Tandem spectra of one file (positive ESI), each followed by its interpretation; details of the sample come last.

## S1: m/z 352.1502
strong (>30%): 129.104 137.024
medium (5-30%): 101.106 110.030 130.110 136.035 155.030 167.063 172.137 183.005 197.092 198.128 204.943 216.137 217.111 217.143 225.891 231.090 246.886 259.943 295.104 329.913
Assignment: Best ion formula, uncertain: C16H22N3O6+. Retention 2.7 min.
Peak assignments: m/z 216.137 C14H18NO+ loss of C2H4N2O5 | m/z 198.128 C14H16N+ loss of C2H6N2O6 | m/z 197.092 C9H13N2O3+ loss of C7H9NO3 | m/z 155.030 C2H7N2O6+ loss of C14H15N | m/z 137.024 C7H5O3+
Ranked candidates for C16H23N3O7 [M+H-H2O]+: Chrysobactin, NCCCCC(NC(=O)c1cccc(O)c1O)C(=O)NC(CO)C(=O)O (15%) | not listed (85%)

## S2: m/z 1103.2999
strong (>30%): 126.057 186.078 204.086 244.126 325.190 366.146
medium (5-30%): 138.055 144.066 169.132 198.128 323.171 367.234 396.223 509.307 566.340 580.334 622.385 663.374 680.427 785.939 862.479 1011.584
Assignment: By mass alone: 144.066 C6H10NO3+, 138.055 C7H8NO2+. No confident formula. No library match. Retention 4.4 min.

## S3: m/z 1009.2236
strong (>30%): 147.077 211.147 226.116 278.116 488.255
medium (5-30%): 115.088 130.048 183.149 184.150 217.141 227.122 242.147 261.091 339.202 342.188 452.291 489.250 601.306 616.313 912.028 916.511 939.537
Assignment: By mass alone: 147.077 C5H11N2O3+. No confident formula. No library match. Retention 4.9 min.

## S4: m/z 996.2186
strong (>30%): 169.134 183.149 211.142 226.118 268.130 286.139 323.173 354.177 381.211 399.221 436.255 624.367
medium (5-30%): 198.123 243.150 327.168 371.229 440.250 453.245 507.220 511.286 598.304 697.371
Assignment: By mass alone: 169.134 C9H17N2O+. No confident formula. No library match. Retention 5.3 min.

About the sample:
Sample origin: Homo sapiens
Instrument: maXis
Method: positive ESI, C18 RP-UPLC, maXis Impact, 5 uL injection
Material: breast milk
Extract: methanol-water (4:1)
Clinical group: healthy
Tags: breast milk, GNPS, SEED CMI
MassIVE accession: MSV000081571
